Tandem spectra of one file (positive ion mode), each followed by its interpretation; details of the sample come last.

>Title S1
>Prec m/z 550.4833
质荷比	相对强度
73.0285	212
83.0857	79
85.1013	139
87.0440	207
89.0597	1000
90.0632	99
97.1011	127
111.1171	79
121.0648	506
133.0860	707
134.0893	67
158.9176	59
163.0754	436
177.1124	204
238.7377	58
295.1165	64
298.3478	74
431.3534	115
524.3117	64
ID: Likely formula C34H60O4 ([M+NH4]+, ion C34H64NO4+). The spectrum may be mixed. Elutes at 8.8 min. CE 35.
Peak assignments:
- 73.0285 C3H5O2+
- 83.0857 C6H11+
- 85.1013 C6H13+
- 87.0440 C4H7O2+
- 97.1011 C7H13+
- 111.1171 C8H15+
- 121.0648 C8H9O+
- 163.0754 C10H11O2+
- 298.3478 C20H44N+

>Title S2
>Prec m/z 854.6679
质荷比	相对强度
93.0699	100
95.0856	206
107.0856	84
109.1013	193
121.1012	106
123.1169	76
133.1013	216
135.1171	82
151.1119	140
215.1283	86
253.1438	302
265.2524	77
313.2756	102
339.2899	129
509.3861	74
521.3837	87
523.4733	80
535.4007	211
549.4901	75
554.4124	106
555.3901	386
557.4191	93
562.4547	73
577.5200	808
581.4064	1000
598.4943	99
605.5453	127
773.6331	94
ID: Low-mass fragments fit 151.1119 C10H15O+, 135.1171 C10H15+, 123.1169 C9H15+, 121.1012 C9H13+, 109.1013 C8H13+, 107.0856 C8H11+, 95.0856 C7H11+, 93.0699 C7H9+. No formula scored well. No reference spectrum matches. The spectrum may be mixed. Elutes at 8.8 min. CE 35.

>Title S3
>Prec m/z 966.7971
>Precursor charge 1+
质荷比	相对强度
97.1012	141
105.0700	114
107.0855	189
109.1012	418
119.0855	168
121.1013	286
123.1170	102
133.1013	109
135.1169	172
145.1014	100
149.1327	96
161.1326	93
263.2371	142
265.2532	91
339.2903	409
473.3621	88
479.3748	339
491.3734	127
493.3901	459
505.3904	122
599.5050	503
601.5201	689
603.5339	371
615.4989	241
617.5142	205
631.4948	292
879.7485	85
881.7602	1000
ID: Tentative composition C57H108NO10+. Another ion of the same compound would help confirm this. Elutes at 8.8 min. CE 35.
Peak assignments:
- 97.1012 C7H13+
- 105.0700 C8H9+
- 107.0855 C8H11+
- 109.1012 C8H13+
- 119.0855 C9H11+
- 121.1013 C9H13+
- 123.1170 C9H15+
- 135.1169 C10H15+
- 145.1014 C11H13+
- 149.1327 C11H17+
- 161.1326 C12H17+
- 263.2371 C18H31O+
- 265.2532 C18H33O+
- 339.2903 C21H39O3+
- 473.3621 C30H49O4+
- 479.3748 C29H51O5+
- 491.3734 C30H51O5+
- 493.3901 C30H53O5+
- 505.3904 C31H53O5+
- 601.5201 C39H69O4+
- 603.5339 C39H71O4+
- 617.5142 C39H69O5+

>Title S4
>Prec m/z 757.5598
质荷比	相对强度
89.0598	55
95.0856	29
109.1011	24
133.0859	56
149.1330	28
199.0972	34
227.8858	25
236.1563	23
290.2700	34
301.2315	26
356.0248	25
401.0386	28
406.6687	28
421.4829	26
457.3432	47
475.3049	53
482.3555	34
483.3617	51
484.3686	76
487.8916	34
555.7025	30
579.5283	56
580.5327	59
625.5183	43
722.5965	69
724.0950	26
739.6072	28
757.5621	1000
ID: Tentative composition C44H78NaO8+. This scan alone may not settle the call. The spectrum may be mixed. Elutes at 8.8 min. CE 35.

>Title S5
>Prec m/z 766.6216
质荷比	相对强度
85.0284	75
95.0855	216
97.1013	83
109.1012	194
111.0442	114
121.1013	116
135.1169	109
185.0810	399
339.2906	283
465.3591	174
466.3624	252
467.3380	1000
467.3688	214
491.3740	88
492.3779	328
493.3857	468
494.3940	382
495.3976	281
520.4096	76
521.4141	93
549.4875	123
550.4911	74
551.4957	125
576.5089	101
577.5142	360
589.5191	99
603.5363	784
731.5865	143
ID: Tentative composition C45H84NO8+. The spectrum may be mixed. Elutes at 8.8 min. CE 35.
Peak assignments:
- 85.0284 C4H5O2+
- 95.0855 C7H11+
- 97.1013 C7H13+
- 109.1012 C8H13+
- 111.0442 C6H7O2+
- 121.1013 C9H13+
- 135.1169 C10H15+
- 185.0810 C9H13O4+
- 339.2906 C21H39O3+
- 465.3591 C28H49O5+
- 467.3380 C27H47O6+
- 491.3740 C30H51O5+
- 549.4875 C35H65O4+
- 576.5089 C37H68O4+•
- 589.5191 C38H69O4+
- 603.5363 C39H71O4+

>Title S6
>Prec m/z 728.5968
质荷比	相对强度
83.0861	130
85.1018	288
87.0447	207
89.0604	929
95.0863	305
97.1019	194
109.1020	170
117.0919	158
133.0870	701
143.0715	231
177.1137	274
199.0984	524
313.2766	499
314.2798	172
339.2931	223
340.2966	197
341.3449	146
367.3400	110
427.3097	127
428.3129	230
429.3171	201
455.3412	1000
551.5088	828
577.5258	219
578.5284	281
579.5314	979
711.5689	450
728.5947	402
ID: Tentative composition C42H80NO8+. What was isolated is the M+2 isotope of that ion. Elutes at 8.8 min. CE 35.

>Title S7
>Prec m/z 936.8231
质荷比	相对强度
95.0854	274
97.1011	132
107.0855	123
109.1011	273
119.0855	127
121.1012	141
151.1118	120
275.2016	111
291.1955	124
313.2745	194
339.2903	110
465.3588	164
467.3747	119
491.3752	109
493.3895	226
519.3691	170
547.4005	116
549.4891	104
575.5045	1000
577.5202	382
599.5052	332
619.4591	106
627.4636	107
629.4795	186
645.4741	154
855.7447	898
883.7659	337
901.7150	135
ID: Likely formula C57H106O8 ([M+NH4]+, ion C57H110NO8+). The spectrum may be mixed. Elutes at 8.8 min. CE 35.
Peak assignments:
- 95.0854 C7H11+
- 97.1011 C7H13+
- 107.0855 C8H11+
- 109.1011 C8H13+
- 119.0855 C9H11+
- 121.1012 C9H13+
- 151.1118 C10H15O+
- 275.2016 C18H27O2+
- 291.1955 C18H27O3+
- 313.2745 C19H37O3+
- 339.2903 C21H39O3+
- 465.3588 C28H49O5+
- 467.3747 C28H51O5+
- 491.3752 C30H51O5+
- 493.3895 C30H53O5+
- 549.4891 C35H65O4+
- 575.5045 C37H67O4+
- 577.5202 C37H69O4+
- 855.7447 C55H99O6+ (loss of C2H11NO2)

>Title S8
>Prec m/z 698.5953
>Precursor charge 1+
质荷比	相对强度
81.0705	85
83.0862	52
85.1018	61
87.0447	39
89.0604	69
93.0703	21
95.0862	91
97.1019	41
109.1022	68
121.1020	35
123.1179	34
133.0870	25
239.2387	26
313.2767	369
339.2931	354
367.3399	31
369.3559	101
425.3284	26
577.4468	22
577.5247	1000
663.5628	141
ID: Tentative composition C41H80NO7+. Elutes at 8.8 min. CE 35.

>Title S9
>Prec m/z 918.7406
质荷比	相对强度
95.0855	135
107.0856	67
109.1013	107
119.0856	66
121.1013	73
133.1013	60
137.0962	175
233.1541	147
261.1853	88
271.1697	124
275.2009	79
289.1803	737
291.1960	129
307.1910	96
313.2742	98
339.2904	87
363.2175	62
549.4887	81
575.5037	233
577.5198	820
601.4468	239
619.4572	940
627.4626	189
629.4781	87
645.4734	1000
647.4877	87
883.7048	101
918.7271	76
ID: Tentative composition C55H100NO9+. Elutes at 8.8 min. CE 35.
Peak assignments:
- 95.0855 C7H11+
- 107.0856 C8H11+
- 109.1013 C8H13+
- 119.0856 C9H11+
- 121.1013 C9H13+
- 137.0962 C9H13O+
- 233.1541 C15H21O2+
- 261.1853 C17H25O2+
- 271.1697 C18H23O2+
- 275.2009 C18H27O2+
- 289.1803 C18H25O3+
- 291.1960 C18H27O3+
- 307.1910 C18H27O4+
- 313.2742 C19H37O3+
- 339.2904 C21H39O3+
- 363.2175 C21H31O5+
- 549.4887 C35H65O4+
- 575.5037 C37H67O4+
- 577.5198 C37H69O4+
- 601.4468 C37H61O6+
- 619.4572 C37H63O7+
- 629.4781 C39H65O6+
- 645.4734 C39H65O7+
- 647.4877 C39H67O7+
- 883.7048 C55H95O8+ (loss of H2O + NH3)

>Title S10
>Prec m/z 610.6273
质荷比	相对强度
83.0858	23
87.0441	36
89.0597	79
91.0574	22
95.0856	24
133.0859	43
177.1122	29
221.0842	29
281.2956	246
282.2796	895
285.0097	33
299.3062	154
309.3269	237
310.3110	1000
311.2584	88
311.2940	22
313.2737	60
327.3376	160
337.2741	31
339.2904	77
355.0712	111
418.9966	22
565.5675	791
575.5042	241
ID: Neutral losses: C2H7N to 565.5675. Low-mass fragments fit 89.0597 C4H9O2+. No formula scored well. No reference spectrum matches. Elutes at 8.9 min. CE 35.

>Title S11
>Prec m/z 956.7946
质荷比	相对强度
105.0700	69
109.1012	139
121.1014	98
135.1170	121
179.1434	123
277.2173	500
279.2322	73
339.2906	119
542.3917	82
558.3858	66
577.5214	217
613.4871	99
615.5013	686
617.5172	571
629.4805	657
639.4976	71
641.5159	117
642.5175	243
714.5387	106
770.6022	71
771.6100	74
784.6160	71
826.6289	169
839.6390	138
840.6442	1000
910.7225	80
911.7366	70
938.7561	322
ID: Tentative composition C59H106NO8+. The spectrum may be mixed. Elutes at 8.9 min. CE 35.
Peak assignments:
- 105.0700 C8H9+
- 109.1012 C8H13+
- 121.1014 C9H13+
- 135.1170 C10H15+
- 179.1434 C12H19O+
- 277.2173 C18H29O2+
- 279.2322 C18H31O2+
- 339.2906 C21H39O3+
- 615.5013 C39H67O5+
- 629.4805 C39H65O6+
- 639.4976 C41H67O5+
- 641.5159 C41H69O5+
- 826.6289 C51H86O8+•
- 840.6442 C52H88O8+•
- 911.7366 C57H99O8+ (loss of C2H7N)
- 938.7561 C59H102O8+•

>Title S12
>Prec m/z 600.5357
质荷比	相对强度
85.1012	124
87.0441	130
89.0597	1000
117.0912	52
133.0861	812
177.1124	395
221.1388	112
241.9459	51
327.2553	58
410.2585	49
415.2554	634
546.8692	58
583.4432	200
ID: Low-mass fragments fit 117.0912 C6H13O2+, 89.0597 C4H9O2+, 87.0441 C4H7O2+, 85.1012 C6H13+. Often a marker: 89.0597 (polyethylene glycol unit); isomers are possible. No formula scored well. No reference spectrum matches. Elutes at 8.9 min. CE 35.

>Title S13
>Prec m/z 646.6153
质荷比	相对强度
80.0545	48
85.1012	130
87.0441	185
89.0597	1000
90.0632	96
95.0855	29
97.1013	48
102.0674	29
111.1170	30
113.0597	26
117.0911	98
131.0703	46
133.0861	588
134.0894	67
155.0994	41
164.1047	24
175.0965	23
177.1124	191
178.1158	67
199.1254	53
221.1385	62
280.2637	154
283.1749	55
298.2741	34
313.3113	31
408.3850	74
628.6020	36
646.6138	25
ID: Tentative composition C42H80NO3+. Elutes at 8.9 min. CE 35.
Peak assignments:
- 85.1012 C6H13+
- 87.0441 C4H7O2+
- 97.1013 C7H13+
- 117.0911 C6H13O2+
- 131.0703 C6H11O3+
- 280.2637 C18H34NO+
- 408.3850 C26H50NO2+
- 646.6138 C42H80NO3+ (precursor)

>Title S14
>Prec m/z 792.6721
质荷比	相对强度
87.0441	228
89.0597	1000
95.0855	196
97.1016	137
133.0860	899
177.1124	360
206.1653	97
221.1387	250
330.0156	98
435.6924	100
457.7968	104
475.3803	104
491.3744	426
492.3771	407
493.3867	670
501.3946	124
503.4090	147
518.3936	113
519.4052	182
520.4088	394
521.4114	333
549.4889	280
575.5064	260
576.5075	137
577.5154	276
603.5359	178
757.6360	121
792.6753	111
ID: Tentative composition C48H90NO7+. Another ion of the same compound would help confirm this. Elutes at 8.9 min. CE 35.
Peak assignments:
- 87.0441 C4H7O2+
- 95.0855 C7H11+
- 97.1016 C7H13+
- 475.3803 C30H51O4+
- 491.3744 C30H51O5+
- 503.4090 C32H55O4+
- 519.4052 C32H55O5+
- 549.4889 C35H65O4+
- 603.5359 C39H71O4+
- 757.6360 C48H85O6+ (loss of H2O + NH3)
- 792.6753 C48H90NO7+ (precursor)

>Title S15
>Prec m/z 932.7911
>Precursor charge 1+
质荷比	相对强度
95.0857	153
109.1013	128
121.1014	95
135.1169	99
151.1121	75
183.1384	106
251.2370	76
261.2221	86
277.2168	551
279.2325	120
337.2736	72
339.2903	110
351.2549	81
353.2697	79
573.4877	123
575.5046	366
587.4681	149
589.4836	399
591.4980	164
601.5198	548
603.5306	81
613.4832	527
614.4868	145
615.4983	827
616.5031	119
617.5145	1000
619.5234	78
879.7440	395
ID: Likely formula C57H102O8 ([M+NH4]+, ion C57H106NO8+). Elutes at 8.9 min. CE 35.
Peak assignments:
- 95.0857 C7H11+
- 109.1013 C8H13+
- 121.1014 C9H13+
- 135.1169 C10H15+
- 151.1121 C10H15O+
- 183.1384 C11H19O2+
- 251.2370 C17H31O+
- 261.2221 C18H29O+
- 277.2168 C18H29O2+
- 279.2325 C18H31O2+
- 337.2736 C21H37O3+
- 339.2903 C21H39O3+
- 353.2697 C21H37O4+
- 573.4877 C37H65O4+
- 575.5046 C37H67O4+
- 587.4681 C37H63O5+
- 589.4836 C37H65O5+
- 591.4980 C37H67O5+
- 601.5198 C39H69O4+
- 615.4983 C39H67O5+
- 617.5145 C39H69O5+
- 879.7440 C57H99O6+ (loss of 2 H2O + NH3)

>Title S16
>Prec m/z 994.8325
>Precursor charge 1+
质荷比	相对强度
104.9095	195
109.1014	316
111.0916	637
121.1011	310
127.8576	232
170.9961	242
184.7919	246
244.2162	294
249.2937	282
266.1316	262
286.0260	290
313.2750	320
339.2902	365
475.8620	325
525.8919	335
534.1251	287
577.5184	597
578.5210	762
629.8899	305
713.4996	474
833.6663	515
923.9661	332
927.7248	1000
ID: Low-mass fragments fit 121.1011 C9H13+, 111.0916 C6H11N2+, 109.1014 C8H13+. No formula scored well. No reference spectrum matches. Elutes at 8.9 min. CE 35.

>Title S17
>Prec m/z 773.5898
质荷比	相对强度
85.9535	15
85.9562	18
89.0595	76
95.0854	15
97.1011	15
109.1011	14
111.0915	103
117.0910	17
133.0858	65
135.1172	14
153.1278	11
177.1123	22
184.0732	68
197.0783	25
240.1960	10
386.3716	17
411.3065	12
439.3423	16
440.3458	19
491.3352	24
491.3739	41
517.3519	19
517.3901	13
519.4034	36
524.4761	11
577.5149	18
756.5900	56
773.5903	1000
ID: Low-mass fragments fit 153.1278 C10H17O+, 135.1172 C10H15+, 117.0910 C6H13O2+, 111.0915 C6H11N2+, 109.1011 C8H13+, 97.1011 C7H13+, 95.0854 C7H11+, 89.0595 C4H9O2+. Often a marker: 89.0595 (polyethylene glycol unit); isomers are possible. No formula scored well. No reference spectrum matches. The spectrum may be mixed. Elutes at 8.9 min. CE 35.

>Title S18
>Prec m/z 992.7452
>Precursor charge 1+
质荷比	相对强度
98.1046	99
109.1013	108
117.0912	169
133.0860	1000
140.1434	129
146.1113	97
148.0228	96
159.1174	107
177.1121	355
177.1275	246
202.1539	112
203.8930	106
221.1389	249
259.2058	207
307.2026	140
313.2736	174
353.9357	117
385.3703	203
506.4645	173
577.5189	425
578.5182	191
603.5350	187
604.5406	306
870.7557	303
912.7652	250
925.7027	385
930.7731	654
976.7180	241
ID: Low-mass fragments fit 159.1174 C12H15+, 140.1434 C9H18N+, 117.0912 C6H13O2+, 109.1013 C8H13+. No formula scored well. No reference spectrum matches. Elutes at 8.9 min. CE 35.

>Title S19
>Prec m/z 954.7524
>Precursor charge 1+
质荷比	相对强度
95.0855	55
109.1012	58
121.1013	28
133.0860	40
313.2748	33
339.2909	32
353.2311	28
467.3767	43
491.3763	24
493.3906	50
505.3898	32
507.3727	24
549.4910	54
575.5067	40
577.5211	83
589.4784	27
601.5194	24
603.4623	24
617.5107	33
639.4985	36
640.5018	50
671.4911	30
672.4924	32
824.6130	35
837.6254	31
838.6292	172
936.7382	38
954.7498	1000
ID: Neutral losses: H2O to 936.7382. Low-mass fragments fit 121.1013 C9H13+, 109.1012 C8H13+, 95.0855 C7H11+. No formula scored well. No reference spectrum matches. Elutes at 8.9 min. CE 35.

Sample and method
Organism: Homo sapiens
Mass spectrometer: Obitrap ID-X Tribrid
Sample: decomposition stage: Fresh; material: tibial bone; time: 2-10 days (fresh, pre-placement); clinical group: deceased body donor; method: reversed-phase C18, positive ESI, lipidomics
Data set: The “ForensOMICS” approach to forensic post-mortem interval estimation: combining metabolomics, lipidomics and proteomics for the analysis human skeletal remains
